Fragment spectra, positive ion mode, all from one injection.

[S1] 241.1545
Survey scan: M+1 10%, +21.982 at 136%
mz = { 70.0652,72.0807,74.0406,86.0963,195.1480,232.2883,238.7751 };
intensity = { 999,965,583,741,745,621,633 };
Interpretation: Fragment formulas: 86.0963 C5H12N+, 72.0807 C4H10N+, 70.0652 C4H8N+. C12H21N2O3+; most likely C12H20N2O3 as [M+H]+. No structure assigned. Class: Carboxylic acids and derivatives. Confidence 0.70. Elutes at 18.8 min. CE 50.

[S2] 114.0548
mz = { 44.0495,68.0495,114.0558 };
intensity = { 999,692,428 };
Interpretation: Assigned ions: 68.0495 C4H6N+, 44.0495 C2H6N+. C5H8NO2+; most likely C5H7NO2 as [M+H]+. No structure assigned. Confidence 0.85. The spectrum may be mixed. Elutes at 18.8 min. CE 50.
Possible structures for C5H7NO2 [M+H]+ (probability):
- 1-Pyrroline-5-carboxylic acid, O=C(O)C1CCC=N1, p=0.11
- Propargylglycine, C#CCC(N)C(=O)O, p=0.05
- Acetic acid, 2-(prop-2-ynylamino)-, C#CCNCC(=O)O, p=0.05
- none of these, p=0.79

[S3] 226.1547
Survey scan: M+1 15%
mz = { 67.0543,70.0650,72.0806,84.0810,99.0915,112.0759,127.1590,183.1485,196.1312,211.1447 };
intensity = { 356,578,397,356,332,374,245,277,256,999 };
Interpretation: Fragment formulas: 72.0806 C4H10N+, 70.0650 C4H8N+. Ion formula C11H20N3O2+; adduct and structure open. Confidence 0.94. Elutes at 18.8 min. CE 50.

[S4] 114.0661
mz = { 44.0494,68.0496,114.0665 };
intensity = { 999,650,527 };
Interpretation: Tentatively Creatinine, CN1CC(=O)NC1=N (C4H7N3O, [M+H]+). Confidence 0.51. The spectrum may be mixed. Elutes at 18.8 min. CE 50.
Possible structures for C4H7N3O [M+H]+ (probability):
- Creatinine, CN1CC(=O)NC1=N, p=0.51
- none of these, p=0.49

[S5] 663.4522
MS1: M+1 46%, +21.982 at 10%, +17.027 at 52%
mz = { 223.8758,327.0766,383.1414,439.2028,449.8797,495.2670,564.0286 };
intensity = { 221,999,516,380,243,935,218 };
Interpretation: Assigned ions: 495.2670 C30H40O4P+, 383.1414 C22H24O4P+. Ion formula C42H64O4P+; adduct and structure open. Class: Organic phosphoric acids and derivatives. Confidence 0.98. Elutes at 18.8 min. CE 50.

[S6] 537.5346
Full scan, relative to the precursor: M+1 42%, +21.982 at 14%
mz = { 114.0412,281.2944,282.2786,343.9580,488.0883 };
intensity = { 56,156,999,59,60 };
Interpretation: Fragments: 282.2786 C18H36NO+, 281.2944 C18H37N2+. [M+H]+ of C34H68N2O2; a weak lead is N-[2-(hexadecanoylamino)ethyl]hexadecanamide, CCCCCCCCCCCCCCCC(=O)NCCNC(=O)CCCCCCCCCCCCCCC or something close to it. Confidence 0.53. Elutes at 18.8 min. CE 50.
Possible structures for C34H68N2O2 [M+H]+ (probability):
- N-[2-(hexadecanoylamino)ethyl]hexadecanamide, CCCCCCCCCCCCCCCC(=O)NCCNC(=O)CCCCCCCCCCCCCCC, p=0.53
- 2-hexyl-N-[2-(2-hexyldecanoylamino)ethyl]decanamide, CCCCCCCCC(CCCCCC)C(=O)NCCNC(=O)C(CCCCCC)CCCCCCCC, p=0.08
- none of these, p=0.39

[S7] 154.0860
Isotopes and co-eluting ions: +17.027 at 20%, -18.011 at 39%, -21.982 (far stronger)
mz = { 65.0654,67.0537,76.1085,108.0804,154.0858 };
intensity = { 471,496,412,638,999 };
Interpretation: Assigned ions: 108.0804 C7H10N+, 67.0537 C5H7+. C8H12NO2+; most likely C8H11NO2 as [M+H]+. No structure assigned. Confidence 0.79. Elutes at 18.8 min. CE 50.

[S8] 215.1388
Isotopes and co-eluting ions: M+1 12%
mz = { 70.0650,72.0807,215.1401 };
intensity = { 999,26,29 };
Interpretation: [M+H]+ of C10H18N2O3; probably H-Pro-Val-OH, CC(C)C(NC(=O)C1CCCN1)C(=O)O or a near isomer. Confidence 0.78. Elutes at 18.8 min. CE 50.
Possible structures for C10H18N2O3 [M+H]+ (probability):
- H-Pro-Val-OH, CC(C)C(NC(=O)C1CCCN1)C(=O)O, p=0.78
- none of these, p=0.22

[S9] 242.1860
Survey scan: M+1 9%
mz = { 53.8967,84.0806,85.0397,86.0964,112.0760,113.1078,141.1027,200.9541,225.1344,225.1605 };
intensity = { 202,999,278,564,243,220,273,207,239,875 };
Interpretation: Main product ions: 225.1605 C12H21N2O2+, 84.0806 C5H10N+. C12H24N3O2+; most likely C12H23N3O2 as [M+H]+. No structure assigned. Confidence 0.76. Elutes at 18.8 min. CE 50.

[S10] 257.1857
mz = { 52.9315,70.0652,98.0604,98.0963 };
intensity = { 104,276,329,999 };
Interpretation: Main product ions: 98.0963 C6H12N+, 98.0604 C5H8NO+, 70.0652 C4H8N+. Best ion formula, uncertain: C13H25N2O3+. Confidence 0.83. The spectrum may be mixed. Elutes at 18.8 min. CE 50.

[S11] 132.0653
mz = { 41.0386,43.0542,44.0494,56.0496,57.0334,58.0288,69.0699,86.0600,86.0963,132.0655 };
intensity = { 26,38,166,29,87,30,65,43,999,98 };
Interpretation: Main product ions: 57.0334 C3H5O+, 44.0494 C2H6N+. Ion formula C5H10NO3+; adduct and structure open. Much of the strong signal is not assigned to this ion. The spectrum may be mixed. Elutes at 18.8 min. CE 50.

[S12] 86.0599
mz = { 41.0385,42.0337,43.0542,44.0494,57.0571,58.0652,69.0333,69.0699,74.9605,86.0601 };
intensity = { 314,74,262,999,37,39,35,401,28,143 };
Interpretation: Fragment formulas: 44.0494 C2H6N+, 43.0542 C3H7+, 42.0337 C2H4N+, 41.0385 C3H5+. C4H8NO+; most likely C4H7NO as [M+H]+. No structure assigned. Confidence 0.90. The spectrum may be mixed. Elutes at 18.8 min. CE 50.
Possible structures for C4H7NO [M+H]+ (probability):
- pyrrolidin-3-one, O=C1CCNC1, p=0.10
- 2-methylazetidin-3-one, CC1NCC1=O, p=0.03
- none of these, p=0.87

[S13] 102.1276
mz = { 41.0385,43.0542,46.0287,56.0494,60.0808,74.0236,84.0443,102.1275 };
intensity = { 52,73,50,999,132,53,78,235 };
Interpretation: Assigned ions: 60.0808 C3H10N+, 43.0542 C3H7+. C6H16N+; most likely C6H15N as [M+H]+. No structure assigned. The spectrum may be mixed. Elutes at 18.8 min. CE 50.

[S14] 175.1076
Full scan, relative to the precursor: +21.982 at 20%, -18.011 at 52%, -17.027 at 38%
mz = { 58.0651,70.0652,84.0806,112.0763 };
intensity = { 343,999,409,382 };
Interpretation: Fragment formulas: 112.0763 C6H10NO+, 84.0806 C5H10N+, 70.0652 C4H8N+, 58.0651 C3H8N+. Ion formula C7H15N2O3+; adduct and structure open. Confidence 1.00. Elutes at 18.8 min. CE 50.
Possible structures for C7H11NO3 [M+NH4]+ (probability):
- N-acetylproline, CC(=O)N1CCCC1C(=O)O, p=0.30
- none of these, p=0.70

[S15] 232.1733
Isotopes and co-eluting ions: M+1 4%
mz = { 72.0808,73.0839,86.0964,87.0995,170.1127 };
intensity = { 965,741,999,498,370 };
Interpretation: [M+H]+ of C11H22N2O3; a weak lead is ValylIsoleucine, CCC(C)C(NC(=O)C(N)C(C)C)C(=O)O or something close to it. The selected precursor is its M+1 isotope peak. Confidence 0.51. Elutes at 18.8 min. CE 50.

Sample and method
Mass spectrometer: Thermo Orbitrap Exploris 240
Run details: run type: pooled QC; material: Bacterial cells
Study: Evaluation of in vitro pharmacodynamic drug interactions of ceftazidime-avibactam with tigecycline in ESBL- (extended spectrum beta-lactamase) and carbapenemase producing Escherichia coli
